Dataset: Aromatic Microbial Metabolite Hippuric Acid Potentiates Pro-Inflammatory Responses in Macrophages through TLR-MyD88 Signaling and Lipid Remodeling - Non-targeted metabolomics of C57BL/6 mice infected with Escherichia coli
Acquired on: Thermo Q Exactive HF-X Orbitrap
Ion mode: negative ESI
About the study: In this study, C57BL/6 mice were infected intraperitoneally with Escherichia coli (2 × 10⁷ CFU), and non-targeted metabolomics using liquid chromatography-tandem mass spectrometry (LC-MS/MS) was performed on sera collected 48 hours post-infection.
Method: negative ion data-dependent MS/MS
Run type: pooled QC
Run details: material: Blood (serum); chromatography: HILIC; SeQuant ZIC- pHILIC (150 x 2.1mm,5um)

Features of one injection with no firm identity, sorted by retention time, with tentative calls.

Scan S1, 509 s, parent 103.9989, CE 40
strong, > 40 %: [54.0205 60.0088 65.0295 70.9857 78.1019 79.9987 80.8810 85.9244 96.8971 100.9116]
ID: Ion formula probably C2H2NO4-. Much of the strong signal is not assigned to this ion.

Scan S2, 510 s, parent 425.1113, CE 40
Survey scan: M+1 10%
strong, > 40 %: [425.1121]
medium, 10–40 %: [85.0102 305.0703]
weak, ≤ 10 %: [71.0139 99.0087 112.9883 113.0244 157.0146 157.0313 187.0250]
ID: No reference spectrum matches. No formula scored well.

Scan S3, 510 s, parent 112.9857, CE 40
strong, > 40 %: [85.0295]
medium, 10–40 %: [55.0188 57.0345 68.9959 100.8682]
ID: Ion formula probably C2F3O2-. Much of the strong signal is not assigned to this ion. The spectrum may be mixed.

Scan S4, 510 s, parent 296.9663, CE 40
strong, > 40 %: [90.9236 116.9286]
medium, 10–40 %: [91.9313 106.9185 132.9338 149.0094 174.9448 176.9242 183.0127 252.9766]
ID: Likely inorganic or metal-containing ion.

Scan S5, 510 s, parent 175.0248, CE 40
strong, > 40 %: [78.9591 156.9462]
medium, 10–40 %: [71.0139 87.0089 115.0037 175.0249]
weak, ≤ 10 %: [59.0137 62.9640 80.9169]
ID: The ion is C6H7O6-. Much of the strong signal is not assigned to this ion. The spectrum may be mixed.

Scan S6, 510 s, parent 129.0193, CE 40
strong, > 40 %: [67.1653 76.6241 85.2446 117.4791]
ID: Ion formula probably C5H5O4-. Another ion of the same compound would help confirm this. The spectrum may be mixed.

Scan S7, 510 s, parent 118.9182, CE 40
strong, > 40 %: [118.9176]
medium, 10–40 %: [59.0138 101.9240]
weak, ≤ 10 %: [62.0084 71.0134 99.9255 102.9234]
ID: Likely inorganic or metal-containing ion. This scan alone may not settle the call. The spectrum may be mixed.

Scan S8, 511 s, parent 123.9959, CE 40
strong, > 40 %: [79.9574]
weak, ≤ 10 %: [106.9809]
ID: Likely inorganic or metal-containing ion. This scan alone may not settle the call. The spectrum may be mixed.
